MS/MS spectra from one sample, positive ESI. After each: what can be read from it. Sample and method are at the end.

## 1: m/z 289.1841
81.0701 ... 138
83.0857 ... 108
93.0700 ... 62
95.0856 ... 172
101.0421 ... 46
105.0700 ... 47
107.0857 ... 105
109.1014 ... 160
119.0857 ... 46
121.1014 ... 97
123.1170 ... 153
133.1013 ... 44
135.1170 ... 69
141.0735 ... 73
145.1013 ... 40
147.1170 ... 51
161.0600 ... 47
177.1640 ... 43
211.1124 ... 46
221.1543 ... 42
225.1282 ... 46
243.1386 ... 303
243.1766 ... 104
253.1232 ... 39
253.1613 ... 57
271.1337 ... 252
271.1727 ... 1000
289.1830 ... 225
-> Mass differences fit H2O to 271.1727. By mass alone: 123.1170 C9H15+, 109.1014 C8H13+, 95.0856 C7H11+, 83.0857 C6H11+, 81.0701 C6H9+. RT = 7.6 min

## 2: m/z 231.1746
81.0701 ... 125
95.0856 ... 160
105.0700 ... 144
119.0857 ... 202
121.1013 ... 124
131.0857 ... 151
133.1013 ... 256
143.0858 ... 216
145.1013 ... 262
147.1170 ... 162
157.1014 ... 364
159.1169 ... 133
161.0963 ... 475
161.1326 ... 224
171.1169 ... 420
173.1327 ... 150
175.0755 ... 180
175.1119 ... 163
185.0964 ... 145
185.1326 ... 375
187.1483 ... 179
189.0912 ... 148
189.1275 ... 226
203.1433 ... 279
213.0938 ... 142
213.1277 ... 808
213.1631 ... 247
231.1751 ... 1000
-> Composition C16H23O+; not identified further. RT = 9.2 min.
Fragment ions: m/z 81.0701 C6H9+ | m/z 95.0856 C7H11+ | m/z 105.0700 C8H9+ | m/z 119.0857 C9H11+ | m/z 121.1013 C9H13+ | m/z 131.0857 C10H11+ | m/z 143.0858 C11H11+ (C5H12O lost) | m/z 145.1013 C11H13+ (C5H10O lost) | m/z 147.1170 C11H15+ (C5H8O lost) | m/z 157.1014 C12H13+ (C4H10O lost) | m/z 159.1169 C12H15+ (C4H8O lost) | m/z 161.0963 C11H13O+ (C5H10 lost) | m/z 161.1326 C12H17+ (C4H6O lost) | m/z 171.1169 C13H15+ (C3H8O lost) | m/z 173.1327 C13H17+ (C3H6O lost) | m/z 175.1119 C12H15O+ (C4H8 lost) | m/z 185.1326 C14H17+ (C2H6O lost) | m/z 187.1483 C14H19+ (C2H4O lost) | m/z 189.1275 C13H17O+ (C3H6 lost) | m/z 203.1433 C14H19O+ (C2H4 lost) | m/z 213.1631 C16H21+ (H2O lost) | m/z 231.1751 C16H23O+ precursor

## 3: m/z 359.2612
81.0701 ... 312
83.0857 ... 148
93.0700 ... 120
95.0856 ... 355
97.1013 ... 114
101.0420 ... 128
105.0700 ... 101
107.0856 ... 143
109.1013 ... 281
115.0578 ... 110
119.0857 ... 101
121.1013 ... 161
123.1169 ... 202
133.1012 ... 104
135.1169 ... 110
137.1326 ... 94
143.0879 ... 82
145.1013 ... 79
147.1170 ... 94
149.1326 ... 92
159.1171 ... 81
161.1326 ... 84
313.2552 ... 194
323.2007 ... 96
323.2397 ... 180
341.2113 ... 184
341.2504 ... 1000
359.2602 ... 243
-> Tentative formulas, best first: C20H39O3S+, score 0.48. Mass differences fit H2O to 341.2504, 2 H2O to 323.2397, CH2O2 to 313.2552. By mass alone: 159.1171 C12H15+, 149.1326 C11H17+, 147.1170 C11H15+, 145.1013 C11H13+, 137.1326 C10H17+, 135.1169 C10H15+, 123.1169 C9H15+, 121.1013 C9H13+, 119.0857 C9H11+, 109.1013 C8H13+, 107.0856 C8H11+, 105.0700 C8H9+, 97.1013 C7H13+, 95.0856 C7H11+, 93.0700 C7H9+, 83.0857 C6H11+, 81.0701 C6H9+. RT = 10.1 min

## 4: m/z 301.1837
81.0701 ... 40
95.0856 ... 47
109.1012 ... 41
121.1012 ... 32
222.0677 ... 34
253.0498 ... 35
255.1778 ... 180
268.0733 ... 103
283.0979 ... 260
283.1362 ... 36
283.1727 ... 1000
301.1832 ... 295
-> Tentative formulas, best first: C16H29O3S+, score 0.84. If C16H29O3S+: main product ions: 283.1727 C16H27O2S+, 255.1778 C15H27OS+, 109.1012 C8H13+, 95.0856 C7H11+, 81.0701 C6H9+. Mass differences fit H2O to 283.1727, CH2O2 to 255.1778. RT = 8.1 min

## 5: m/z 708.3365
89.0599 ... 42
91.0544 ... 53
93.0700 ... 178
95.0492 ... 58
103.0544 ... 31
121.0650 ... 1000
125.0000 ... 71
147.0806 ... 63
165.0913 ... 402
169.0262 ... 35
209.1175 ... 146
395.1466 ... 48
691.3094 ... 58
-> Tentative formulas, best first: C37H51NNaO11+, score 0.33. By mass alone: 165.0913 C10H13O2+, 121.0650 C8H9O+, 95.0492 C6H7O+, 93.0700 C7H9+, 91.0544 C7H7+. RT = 7.9 min

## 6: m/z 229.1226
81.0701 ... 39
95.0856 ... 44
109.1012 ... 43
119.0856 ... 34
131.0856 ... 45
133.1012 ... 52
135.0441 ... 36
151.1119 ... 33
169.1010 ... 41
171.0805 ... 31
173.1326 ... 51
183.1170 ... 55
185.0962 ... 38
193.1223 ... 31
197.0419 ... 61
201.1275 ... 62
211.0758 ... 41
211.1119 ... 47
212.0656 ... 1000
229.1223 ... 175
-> Composition C15H17O2+; not identified further. Much of the strong signal is not assigned to this ion. RT = 8.2 min

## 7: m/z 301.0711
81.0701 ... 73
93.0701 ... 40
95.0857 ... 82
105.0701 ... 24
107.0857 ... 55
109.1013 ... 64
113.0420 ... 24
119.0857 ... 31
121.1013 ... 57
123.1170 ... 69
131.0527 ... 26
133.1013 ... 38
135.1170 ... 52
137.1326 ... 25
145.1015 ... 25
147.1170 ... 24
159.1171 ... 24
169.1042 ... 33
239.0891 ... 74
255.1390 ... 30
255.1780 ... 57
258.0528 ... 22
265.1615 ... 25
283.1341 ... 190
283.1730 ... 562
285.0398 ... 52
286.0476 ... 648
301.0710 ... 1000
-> Tentative composition C16H13O6+. RT = 7.7 min

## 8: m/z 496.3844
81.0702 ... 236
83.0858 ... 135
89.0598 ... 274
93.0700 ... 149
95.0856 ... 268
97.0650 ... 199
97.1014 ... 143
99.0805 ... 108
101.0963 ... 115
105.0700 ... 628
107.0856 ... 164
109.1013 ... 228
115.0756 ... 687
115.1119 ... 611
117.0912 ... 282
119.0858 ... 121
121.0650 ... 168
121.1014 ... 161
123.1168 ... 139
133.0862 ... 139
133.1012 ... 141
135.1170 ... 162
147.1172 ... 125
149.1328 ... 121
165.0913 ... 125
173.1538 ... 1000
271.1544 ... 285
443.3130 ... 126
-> Tentative composition C25H54NO8+. The call may need more than this one scan. RT = 10.5 min.
Fragment ions: m/z 81.0702 C6H9+ | m/z 83.0858 C6H11+ | m/z 89.0598 C4H9O2+ | m/z 93.0700 C7H9+ | m/z 95.0856 C7H11+ | m/z 97.0650 C6H9O+ | m/z 97.1014 C7H13+ | m/z 99.0805 C6H11O+ | m/z 101.0963 C6H13O+ | m/z 105.0700 C8H9+ | m/z 107.0856 C8H11+ | m/z 109.1013 C8H13+ | m/z 115.0756 C6H11O2+ | m/z 115.1119 C7H15O+ | m/z 117.0912 C6H13O2+ | m/z 119.0858 C9H11+ | m/z 121.0650 C8H9O+ | m/z 121.1014 C9H13+ | m/z 123.1168 C9H15+ | m/z 135.1170 C10H15+ | m/z 147.1172 C11H15+ | m/z 149.1328 C11H17+ | m/z 165.0913 C10H13O2+ | m/z 173.1538 C10H21O2+ | m/z 271.1544 C14H23O5+

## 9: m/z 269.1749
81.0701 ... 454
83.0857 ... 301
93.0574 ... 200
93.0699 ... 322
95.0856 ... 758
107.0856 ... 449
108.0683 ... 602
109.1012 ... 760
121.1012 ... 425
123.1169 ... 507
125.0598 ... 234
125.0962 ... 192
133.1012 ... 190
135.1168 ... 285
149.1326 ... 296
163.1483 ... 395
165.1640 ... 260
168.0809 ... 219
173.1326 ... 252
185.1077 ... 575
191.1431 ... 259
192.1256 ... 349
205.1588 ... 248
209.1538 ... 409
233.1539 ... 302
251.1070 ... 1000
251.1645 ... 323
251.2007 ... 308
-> Mass differences fit H2O to 251.1645, 2 H2O to 233.1539, C2H4O2 to 209.1538, C6H10O4 to 123.1169. By mass alone: 165.1640 C12H21+, 163.1483 C12H19+, 149.1326 C11H17+, 135.1168 C10H15+, 125.0962 C8H13O+, 125.0598 C7H9O2+, 123.1169 C9H15+, 121.1012 C9H13+, 109.1012 C8H13+, 107.0856 C8H11+, 95.0856 C7H11+, 93.0699 C7H9+, 83.0857 C6H11+, 81.0701 C6H9+. RT = 9.5 min

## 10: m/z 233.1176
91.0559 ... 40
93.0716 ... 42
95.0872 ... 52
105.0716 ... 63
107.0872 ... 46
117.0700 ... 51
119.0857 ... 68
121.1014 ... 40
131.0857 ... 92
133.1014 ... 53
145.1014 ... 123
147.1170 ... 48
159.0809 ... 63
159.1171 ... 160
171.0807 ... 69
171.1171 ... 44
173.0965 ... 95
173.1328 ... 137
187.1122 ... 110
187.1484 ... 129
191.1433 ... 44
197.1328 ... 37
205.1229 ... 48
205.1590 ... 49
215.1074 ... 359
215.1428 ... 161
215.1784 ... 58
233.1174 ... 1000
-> C14H17O3+; most likely C14H16O3 as [M+H]+. No structure assigned. RT = 8.9 min.
Fragment ions: m/z 117.0700 C9H9+ | m/z 119.0857 C9H11+ | m/z 121.1014 C9H13+ | m/z 131.0857 C10H11+ | m/z 145.1014 C11H13+ (C3H4O3 lost) | m/z 147.1170 C11H15+ (C3H2O3 lost) | m/z 159.0809 C11H11O+ (C3H6O2 lost) | m/z 159.1171 C12H15+ (C2H2O3 lost) | m/z 171.0807 C12H11O+ (C2H6O2 lost) | m/z 171.1171 C13H15+ (CH2O3 lost) | m/z 173.0965 C12H13O+ (C2H4O2 lost) | m/z 187.1122 C13H15O+ (CH2O2 lost) | m/z 205.1229 C13H17O2+ (CO lost) | m/z 215.1074 C14H15O2+ (H2O lost) | m/z 233.1174 C14H17O3+ precursor

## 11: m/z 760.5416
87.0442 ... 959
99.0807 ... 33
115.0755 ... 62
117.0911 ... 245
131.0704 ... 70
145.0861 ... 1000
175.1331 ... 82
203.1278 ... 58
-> C37H78NO14+; most likely C37H74O14 as [M+NH4]+. No structure assigned. RT = 10.4 min.
Fragment ions: m/z 87.0442 C4H7O2+ | m/z 115.0755 C6H11O2+ | m/z 117.0911 C6H13O2+ | m/z 131.0704 C6H11O3+ | m/z 145.0861 C7H13O3+ | m/z 175.1331 C9H19O3+ | m/z 203.1278 C10H19O4+

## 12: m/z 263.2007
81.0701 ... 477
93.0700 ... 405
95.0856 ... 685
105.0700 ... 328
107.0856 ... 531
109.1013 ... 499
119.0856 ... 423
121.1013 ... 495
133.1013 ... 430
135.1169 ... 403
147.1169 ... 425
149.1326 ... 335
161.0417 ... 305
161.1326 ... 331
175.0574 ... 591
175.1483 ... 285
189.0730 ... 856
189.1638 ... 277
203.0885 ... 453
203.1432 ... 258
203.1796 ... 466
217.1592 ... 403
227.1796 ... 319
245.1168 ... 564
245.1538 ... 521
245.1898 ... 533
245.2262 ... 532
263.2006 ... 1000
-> Composition C17H27O2+; not identified further. RT = 9.7 min.
Fragment ions: m/z 81.0701 C6H9+ | m/z 93.0700 C7H9+ | m/z 95.0856 C7H11+ | m/z 105.0700 C8H9+ | m/z 107.0856 C8H11+ | m/z 109.1013 C8H13+ | m/z 119.0856 C9H11+ | m/z 121.1013 C9H13+ | m/z 135.1169 C10H15+ | m/z 147.1169 C11H15+ | m/z 149.1326 C11H17+ | m/z 161.1326 C12H17+ | m/z 175.1483 C13H19+ (C4H8O2 lost) | m/z 189.1638 C14H21+ (C3H6O2 lost) | m/z 203.1432 C14H19O+ (C3H8O lost) | m/z 203.1796 C15H23+ (C2H4O2 lost) | m/z 217.1592 C15H21O+ (C2H6O lost) | m/z 227.1796 C17H23+ (2 H2O lost) | m/z 245.1898 C17H25O+ (H2O lost) | m/z 263.2006 C17H27O2+ precursor

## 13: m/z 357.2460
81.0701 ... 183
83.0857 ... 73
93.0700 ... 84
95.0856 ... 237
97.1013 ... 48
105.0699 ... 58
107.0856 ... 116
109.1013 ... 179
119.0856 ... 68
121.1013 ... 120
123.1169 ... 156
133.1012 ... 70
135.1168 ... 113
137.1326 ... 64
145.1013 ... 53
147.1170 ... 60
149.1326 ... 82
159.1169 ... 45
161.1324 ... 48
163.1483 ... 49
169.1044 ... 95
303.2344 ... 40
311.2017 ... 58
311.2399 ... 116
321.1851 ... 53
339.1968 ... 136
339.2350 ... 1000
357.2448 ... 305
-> Tentative formulas, best first: C20H37O3S+, score 0.70. If C20H37O3S+: assigned ions: 339.2350 C20H35O2S+, 311.2399 C19H35OS+, 169.1044 C10H17S+, 163.1483 C12H19+, 161.1324 C12H17+, 159.1169 C12H15+, 149.1326 C11H17+, 147.1170 C11H15+, 145.1013 C11H13+, 137.1326 C10H17+, 135.1168 C10H15+, 123.1169 C9H15+, 121.1013 C9H13+, 119.0856 C9H11+, 109.1013 C8H13+, 107.0856 C8H11+, 105.0699 C8H9+, 97.1013 C7H13+, 95.0856 C7H11+, 93.0700 C7H9+, 83.0857 C6H11+, 81.0701 C6H9+. Mass differences fit H2O to 339.2350, CH2O2 to 311.2399. RT = 9.9 min

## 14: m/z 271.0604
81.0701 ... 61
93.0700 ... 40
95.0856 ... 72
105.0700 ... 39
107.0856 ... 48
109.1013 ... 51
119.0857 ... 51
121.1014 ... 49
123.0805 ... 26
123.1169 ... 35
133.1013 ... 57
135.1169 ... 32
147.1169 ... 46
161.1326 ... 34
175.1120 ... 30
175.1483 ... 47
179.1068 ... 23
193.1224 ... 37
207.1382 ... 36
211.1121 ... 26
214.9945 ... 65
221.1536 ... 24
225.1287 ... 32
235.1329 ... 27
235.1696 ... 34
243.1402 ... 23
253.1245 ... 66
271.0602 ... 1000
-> Unknown. RT = 7.3 min

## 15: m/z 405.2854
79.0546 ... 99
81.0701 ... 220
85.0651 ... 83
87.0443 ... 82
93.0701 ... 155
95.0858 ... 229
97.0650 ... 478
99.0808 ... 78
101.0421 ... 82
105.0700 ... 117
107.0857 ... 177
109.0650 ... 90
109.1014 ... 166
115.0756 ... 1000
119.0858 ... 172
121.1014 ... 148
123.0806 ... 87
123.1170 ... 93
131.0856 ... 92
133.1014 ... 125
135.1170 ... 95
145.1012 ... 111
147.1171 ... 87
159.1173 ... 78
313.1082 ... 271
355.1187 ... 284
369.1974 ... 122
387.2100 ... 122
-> Tentative formulas, best first: C21H41O7+, score 0.57. The first would be C21H40O7 as [M+H]+. If C21H41O7+: assigned ions: 159.1173 C12H15+, 147.1171 C11H15+, 145.1012 C11H13+, 135.1170 C10H15+, 131.0856 C10H11+, 123.1170 C9H15+, 123.0806 C8H11O+, 121.1014 C9H13+, 119.0858 C9H11+, 115.0756 C6H11O2+, 109.1014 C8H13+, 109.0650 C7H9O+, 107.0857 C8H11+, 105.0700 C8H9+, 99.0808 C6H11O+, 97.0650 C6H9O+, 95.0858 C7H11+, 93.0701 C7H9+, 87.0443 C4H7O2+, 85.0651 C5H9O+, 81.0701 C6H9+, 79.0546 C6H7+. RT = 7.2 min

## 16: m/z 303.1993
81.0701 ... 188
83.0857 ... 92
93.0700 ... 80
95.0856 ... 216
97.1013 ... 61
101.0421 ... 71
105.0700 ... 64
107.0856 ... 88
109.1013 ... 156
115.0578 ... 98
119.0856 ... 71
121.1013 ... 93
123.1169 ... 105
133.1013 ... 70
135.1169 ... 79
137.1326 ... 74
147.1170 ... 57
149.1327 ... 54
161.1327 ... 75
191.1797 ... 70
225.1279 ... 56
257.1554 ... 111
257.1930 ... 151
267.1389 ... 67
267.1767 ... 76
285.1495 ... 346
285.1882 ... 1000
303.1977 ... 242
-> Mass differences fit H2O to 285.1882, CH2O2 to 257.1930. By mass alone: 137.1326 C10H17+, 123.1169 C9H15+, 109.1013 C8H13+, 97.1013 C7H13+, 95.0856 C7H11+, 93.0700 C7H9+, 83.0857 C6H11+, 81.0701 C6H9+. RT = 8.3 min

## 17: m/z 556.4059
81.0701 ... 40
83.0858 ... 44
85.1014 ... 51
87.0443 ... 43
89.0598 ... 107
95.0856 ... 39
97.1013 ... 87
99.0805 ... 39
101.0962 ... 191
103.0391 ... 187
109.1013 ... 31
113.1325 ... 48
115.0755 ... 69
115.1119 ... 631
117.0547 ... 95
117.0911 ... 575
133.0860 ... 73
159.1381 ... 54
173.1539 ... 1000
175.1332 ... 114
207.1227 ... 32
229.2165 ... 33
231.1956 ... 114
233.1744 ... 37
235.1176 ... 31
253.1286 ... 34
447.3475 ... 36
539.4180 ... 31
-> C27H58NO10+; most likely C27H54O10 as [M+NH4]+. No structure assigned. A better scan would help confirm this. RT = 10.5 min.
Chance of each structure for C27H54O10 [M+NH4]+: CCCCCCCCCCOCCOCCOCCOCCOCCOCCOCCOCC(=O)OC (0.48) | not listed (0.52)
Fragment ions: m/z 81.0701 C6H9+ | m/z 83.0858 C6H11+ | m/z 85.1014 C6H13+ | m/z 87.0443 C4H7O2+ | m/z 89.0598 C4H9O2+ | m/z 97.1013 C7H13+ | m/z 101.0962 C6H13O+ | m/z 103.0391 C4H7O3+ | m/z 113.1325 C8H17+ | m/z 115.0755 C6H11O2+ | m/z 115.1119 C7H15O+ | m/z 117.0547 C5H9O3+ | m/z 117.0911 C6H13O2+ | m/z 159.1381 C9H19O2+ | m/z 173.1539 C10H21O2+ | m/z 175.1332 C9H19O3+ | m/z 231.1956 C13H27O3+

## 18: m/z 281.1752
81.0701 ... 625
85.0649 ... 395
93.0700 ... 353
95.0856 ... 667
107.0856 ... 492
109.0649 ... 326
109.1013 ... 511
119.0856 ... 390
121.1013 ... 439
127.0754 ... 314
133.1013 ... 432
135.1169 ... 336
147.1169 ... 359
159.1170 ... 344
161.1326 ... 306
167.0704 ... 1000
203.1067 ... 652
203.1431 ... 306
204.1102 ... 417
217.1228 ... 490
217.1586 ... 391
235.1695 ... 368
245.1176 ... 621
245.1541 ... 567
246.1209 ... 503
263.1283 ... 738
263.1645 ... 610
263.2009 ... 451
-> C16H25O4+; most likely C16H24O4 as [M+H]+. No structure assigned. RT = 8.1 min.
Fragment ions: m/z 81.0701 C6H9+ | m/z 85.0649 C5H9O+ | m/z 93.0700 C7H9+ | m/z 95.0856 C7H11+ | m/z 107.0856 C8H11+ | m/z 109.0649 C7H9O+ | m/z 109.1013 C8H13+ | m/z 119.0856 C9H11+ | m/z 121.1013 C9H13+ | m/z 127.0754 C7H11O2+ | m/z 135.1169 C10H15+ | m/z 147.1169 C11H15+ | m/z 159.1170 C12H15+ | m/z 161.1326 C12H17+ | m/z 167.0704 C9H11O3+ | m/z 203.1067 C13H15O2+ (C3H10O2 lost) | m/z 203.1431 C14H19O+ (C2H6O3 lost) | m/z 217.1228 C14H17O2+ (C2H8O2 lost) | m/z 217.1586 C15H21O+ (CH2O2 + H2O lost) | m/z 235.1695 C15H23O2+ (CH2O2 lost) | m/z 245.1541 C16H21O2+ (2 H2O lost) | m/z 263.1645 C16H23O3+ (H2O lost)

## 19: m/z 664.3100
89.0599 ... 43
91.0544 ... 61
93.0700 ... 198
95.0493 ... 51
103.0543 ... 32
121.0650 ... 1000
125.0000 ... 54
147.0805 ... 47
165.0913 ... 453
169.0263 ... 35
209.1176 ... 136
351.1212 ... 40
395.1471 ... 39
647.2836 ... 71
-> C30H51NO13P+; most likely C30H47O13P as [M+NH4]+. No structure assigned. RT = 7.8 min.
Chance of each structure for C30H47O13P [M+NH4]+: O=P(O)(OCCOCCOCCOCCOCCOc1ccccc1)OCCOCCOCCOCCOc1ccccc1 (in silico) (0.16) | not listed (0.84)
Fragment ions: m/z 89.0599 C4H9O2+ | m/z 91.0544 C7H7+ | m/z 93.0700 C7H9+ | m/z 95.0493 C6H7O+ | m/z 121.0650 C8H9O+ | m/z 125.0000 C2H6O4P+ | m/z 147.0805 C10H11O+ | m/z 165.0913 C10H13O2+ | m/z 209.1176 C12H17O3+ | m/z 351.1212 C14H24O8P+ | m/z 647.2836 C30H48O13P+ (NH3 lost)

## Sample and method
Source given for the study: environmental samples
Acquired on: Q Exactive
This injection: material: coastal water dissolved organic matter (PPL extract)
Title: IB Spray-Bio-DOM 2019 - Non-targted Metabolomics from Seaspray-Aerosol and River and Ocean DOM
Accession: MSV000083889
